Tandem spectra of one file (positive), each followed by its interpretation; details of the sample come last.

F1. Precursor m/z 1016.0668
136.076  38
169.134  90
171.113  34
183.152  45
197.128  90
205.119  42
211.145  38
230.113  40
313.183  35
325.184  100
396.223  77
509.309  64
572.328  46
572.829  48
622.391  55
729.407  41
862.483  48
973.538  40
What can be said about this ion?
Low-mass fragments fit 171.113 C8H15N2O2+, 169.134 C9H17N2O+, 136.076 C8H10NO+. tR 4.6 min.

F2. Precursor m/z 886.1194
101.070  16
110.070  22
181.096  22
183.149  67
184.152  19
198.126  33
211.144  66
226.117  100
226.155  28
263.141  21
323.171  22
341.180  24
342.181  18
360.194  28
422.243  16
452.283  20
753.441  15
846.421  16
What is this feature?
No annotation. tR 5.0 min.

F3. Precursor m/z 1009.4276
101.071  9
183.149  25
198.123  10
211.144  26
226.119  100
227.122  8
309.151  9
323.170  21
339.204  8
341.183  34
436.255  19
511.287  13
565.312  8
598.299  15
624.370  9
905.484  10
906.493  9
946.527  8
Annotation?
Low-mass fragments fit 101.071 C4H9N2O+. tR 5.1 min.

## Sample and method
Sample origin: Homo sapiens
Instrument: maXis
Run details: method: positive ESI, C18 RP-UPLC, maXis Impact, 10 uL injection; extract: methanol-water (4:1); clinical group: healthy; material: breast milk
MassIVE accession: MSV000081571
